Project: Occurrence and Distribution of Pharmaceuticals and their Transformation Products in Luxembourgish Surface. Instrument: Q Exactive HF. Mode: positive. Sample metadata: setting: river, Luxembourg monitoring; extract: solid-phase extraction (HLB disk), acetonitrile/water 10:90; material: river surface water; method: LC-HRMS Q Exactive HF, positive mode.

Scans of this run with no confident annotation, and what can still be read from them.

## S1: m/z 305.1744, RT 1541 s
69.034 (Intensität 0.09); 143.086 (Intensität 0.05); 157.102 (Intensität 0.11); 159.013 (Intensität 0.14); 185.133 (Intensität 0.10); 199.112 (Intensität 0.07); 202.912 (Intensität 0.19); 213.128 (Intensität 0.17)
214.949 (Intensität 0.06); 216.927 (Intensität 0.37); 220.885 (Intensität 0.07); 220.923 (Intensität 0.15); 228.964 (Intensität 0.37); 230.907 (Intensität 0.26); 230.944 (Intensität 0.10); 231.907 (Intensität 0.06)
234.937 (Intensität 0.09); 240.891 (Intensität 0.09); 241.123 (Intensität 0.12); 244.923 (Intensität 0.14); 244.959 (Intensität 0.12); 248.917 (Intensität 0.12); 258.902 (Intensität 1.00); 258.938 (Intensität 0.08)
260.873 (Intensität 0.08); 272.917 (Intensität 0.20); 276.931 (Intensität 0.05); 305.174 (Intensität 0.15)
Best ion formula, uncertain: C18H25O4+. This spectrum alone may not be enough to confirm it. Much of the strong signal is not assigned to this ion.

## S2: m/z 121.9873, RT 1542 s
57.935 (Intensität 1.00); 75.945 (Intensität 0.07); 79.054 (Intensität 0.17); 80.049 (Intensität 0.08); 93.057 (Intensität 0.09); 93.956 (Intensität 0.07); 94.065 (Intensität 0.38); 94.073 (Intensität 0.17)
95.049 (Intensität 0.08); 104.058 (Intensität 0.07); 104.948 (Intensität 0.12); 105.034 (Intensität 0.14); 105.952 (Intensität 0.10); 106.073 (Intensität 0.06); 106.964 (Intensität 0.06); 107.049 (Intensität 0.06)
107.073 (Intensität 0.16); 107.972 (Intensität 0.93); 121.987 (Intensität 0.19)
Reads as inorganic or metal-containing ion. A better scan would help confirm this. Estimated probability 0.78.

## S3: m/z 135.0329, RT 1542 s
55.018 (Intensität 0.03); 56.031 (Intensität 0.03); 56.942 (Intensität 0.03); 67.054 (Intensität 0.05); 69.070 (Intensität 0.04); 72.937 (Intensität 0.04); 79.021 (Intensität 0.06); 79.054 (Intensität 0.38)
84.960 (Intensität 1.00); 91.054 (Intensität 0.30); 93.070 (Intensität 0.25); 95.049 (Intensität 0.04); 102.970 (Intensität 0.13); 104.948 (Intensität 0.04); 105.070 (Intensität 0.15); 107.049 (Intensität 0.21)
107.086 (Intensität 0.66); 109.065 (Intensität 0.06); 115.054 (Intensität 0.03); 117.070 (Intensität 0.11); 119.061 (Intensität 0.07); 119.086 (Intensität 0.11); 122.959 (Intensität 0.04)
Reads as calcium adduct ion (CaC3H11O3+). A better scan would help confirm this. Estimated probability 0.75.
